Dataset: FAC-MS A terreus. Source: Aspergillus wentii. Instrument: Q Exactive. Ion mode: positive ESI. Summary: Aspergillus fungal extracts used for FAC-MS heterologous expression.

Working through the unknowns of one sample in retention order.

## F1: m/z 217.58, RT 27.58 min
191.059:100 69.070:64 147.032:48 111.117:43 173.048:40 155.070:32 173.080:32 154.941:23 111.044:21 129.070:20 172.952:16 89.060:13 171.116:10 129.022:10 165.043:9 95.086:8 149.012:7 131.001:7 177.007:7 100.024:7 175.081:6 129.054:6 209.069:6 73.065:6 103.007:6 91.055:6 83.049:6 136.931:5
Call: Not annotated.

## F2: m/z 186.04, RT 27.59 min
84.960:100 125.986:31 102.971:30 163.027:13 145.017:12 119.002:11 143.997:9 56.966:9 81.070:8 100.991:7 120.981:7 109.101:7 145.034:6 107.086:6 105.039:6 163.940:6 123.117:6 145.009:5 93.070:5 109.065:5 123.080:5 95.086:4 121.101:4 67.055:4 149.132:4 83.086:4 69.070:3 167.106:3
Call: No confident match or formula.

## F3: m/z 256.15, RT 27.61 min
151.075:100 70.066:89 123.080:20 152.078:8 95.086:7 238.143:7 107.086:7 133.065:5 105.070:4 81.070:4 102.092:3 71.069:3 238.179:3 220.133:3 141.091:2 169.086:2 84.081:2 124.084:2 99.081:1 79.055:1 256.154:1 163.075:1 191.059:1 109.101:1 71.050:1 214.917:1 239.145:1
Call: By mass alone: 95.086 C7H11+.

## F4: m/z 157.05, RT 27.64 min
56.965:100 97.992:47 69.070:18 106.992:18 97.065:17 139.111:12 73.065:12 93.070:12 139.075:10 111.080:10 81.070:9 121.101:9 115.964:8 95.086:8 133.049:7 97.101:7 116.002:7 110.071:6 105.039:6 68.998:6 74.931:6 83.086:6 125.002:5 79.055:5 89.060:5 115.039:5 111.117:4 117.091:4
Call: By mass alone: 97.065 C6H9O+.

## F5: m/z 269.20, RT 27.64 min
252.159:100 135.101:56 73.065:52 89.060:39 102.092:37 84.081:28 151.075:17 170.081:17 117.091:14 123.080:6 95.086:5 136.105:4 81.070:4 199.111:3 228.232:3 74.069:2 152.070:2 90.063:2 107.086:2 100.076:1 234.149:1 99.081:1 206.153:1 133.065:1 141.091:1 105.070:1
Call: The ion at 135.101 would be the monomer if this is a proton-bound dimer.

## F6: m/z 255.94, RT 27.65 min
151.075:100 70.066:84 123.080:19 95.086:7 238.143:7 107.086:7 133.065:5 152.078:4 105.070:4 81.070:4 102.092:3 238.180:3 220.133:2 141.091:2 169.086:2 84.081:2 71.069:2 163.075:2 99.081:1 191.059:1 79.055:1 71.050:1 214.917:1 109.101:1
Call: Unknown.

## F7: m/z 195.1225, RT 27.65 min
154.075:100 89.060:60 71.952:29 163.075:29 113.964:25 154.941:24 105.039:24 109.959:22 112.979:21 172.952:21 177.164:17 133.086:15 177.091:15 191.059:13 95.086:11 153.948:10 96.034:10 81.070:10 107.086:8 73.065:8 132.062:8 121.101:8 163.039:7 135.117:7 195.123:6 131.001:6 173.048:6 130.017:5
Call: By mass alone: 133.086 C6H13O3+, 95.086 C7H11+. Often a marker: 133.086 (polyethylene glycol unit); isomers are possible.

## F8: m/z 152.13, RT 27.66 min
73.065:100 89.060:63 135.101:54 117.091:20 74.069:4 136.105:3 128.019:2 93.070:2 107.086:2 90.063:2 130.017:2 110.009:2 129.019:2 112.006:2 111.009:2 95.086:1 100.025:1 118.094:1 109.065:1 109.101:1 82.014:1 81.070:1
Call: No annotation.

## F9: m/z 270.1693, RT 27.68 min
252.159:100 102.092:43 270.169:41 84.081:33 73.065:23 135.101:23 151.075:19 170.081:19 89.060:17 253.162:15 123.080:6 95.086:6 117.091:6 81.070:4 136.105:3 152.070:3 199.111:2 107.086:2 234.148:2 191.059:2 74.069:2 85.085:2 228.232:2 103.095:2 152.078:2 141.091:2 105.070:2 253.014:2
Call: By mass alone: 170.081 C8H12NO3+, 135.101 C6H15O3+, 123.080 C8H11O+, 117.091 C6H13O2+, 102.092 C5H12NO+, 95.086 C7H11+, 89.060 C4H9O2+. Often a marker: 89.060 (polyethylene glycol unit); isomers are possible.

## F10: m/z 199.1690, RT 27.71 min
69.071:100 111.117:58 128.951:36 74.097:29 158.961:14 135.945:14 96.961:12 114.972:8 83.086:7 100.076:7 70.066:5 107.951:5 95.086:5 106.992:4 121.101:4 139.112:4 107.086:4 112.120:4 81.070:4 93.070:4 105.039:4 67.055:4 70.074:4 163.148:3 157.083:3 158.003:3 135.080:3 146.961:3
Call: By mass alone: 111.117 C8H15+.

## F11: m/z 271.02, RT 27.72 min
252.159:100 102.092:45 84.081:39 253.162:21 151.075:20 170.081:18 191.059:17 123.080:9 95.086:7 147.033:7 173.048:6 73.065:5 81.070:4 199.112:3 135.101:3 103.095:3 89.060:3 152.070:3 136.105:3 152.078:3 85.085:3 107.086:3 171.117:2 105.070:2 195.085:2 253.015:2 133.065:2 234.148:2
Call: No confident match or formula.

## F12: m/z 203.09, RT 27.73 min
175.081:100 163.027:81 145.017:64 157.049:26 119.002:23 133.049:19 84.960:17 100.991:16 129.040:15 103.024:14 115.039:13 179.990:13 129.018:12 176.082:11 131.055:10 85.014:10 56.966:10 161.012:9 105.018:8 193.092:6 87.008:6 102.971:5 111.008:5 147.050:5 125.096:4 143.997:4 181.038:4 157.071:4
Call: By mass alone: 157.049 C7H9O4+, 133.049 C5H9O4+, 129.018 C5H5O4+, 115.039 C5H7O3+, 105.018 C3H5O4+.

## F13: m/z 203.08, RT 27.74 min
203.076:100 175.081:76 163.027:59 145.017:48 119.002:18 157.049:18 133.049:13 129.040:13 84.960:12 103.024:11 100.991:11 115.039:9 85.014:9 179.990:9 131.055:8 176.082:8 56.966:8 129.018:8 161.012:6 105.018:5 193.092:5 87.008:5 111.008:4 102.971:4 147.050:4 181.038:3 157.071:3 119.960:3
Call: By mass alone: 157.049 C7H9O4+, 133.049 C5H9O4+, 129.018 C5H5O4+.

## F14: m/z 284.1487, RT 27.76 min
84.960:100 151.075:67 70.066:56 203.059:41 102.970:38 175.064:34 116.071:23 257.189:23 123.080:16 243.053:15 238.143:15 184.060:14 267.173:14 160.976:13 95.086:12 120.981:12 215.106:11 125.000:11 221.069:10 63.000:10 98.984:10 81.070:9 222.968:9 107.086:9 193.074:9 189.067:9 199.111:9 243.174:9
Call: By mass alone: 123.080 C8H11O+, 116.071 C5H10NO2+, 107.086 C8H11+, 95.086 C7H11+.

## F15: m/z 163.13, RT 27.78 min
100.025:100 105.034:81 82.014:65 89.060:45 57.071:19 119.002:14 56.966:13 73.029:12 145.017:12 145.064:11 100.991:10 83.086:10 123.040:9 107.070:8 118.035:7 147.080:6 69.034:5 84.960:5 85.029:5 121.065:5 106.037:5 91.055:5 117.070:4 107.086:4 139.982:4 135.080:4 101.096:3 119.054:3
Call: By mass alone: 89.060 C4H9O2+. Often a marker: 89.060 (polyethylene glycol unit); isomers are possible.

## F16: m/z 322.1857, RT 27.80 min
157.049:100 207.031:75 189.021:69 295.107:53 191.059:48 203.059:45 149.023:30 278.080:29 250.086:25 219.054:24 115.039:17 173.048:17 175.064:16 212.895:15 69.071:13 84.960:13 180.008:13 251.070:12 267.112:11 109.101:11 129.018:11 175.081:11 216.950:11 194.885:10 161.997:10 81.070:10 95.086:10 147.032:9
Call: Probably not a sample metabolite as such: calcium adduct ion, CaC12H32N3O2S+.

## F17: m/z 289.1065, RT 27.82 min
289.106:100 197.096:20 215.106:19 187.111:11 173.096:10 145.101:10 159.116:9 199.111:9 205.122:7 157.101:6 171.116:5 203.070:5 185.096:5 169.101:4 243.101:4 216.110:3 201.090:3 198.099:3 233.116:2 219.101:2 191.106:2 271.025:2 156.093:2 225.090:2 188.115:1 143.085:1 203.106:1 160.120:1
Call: By mass alone: 171.116 C13H15+, 169.101 C13H13+, 159.116 C12H15+, 157.101 C12H13+, 145.101 C11H13+, 143.085 C11H11+.

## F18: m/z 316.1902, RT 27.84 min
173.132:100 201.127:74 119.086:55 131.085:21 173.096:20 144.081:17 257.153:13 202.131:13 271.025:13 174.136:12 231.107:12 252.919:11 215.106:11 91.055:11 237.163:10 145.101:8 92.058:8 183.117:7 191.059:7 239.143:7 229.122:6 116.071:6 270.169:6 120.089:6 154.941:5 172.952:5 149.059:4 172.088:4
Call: By mass alone: 173.132 C13H17+, 145.101 C11H13+, 144.081 C10H10N+, 131.085 C10H11+, 119.086 C9H11+, 116.071 C5H10NO2+.

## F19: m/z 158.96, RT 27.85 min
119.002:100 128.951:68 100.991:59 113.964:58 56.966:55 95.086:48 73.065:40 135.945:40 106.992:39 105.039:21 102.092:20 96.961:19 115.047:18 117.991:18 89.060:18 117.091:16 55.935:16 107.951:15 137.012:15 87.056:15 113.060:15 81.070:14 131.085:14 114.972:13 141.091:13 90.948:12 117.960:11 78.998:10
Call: Unassigned.
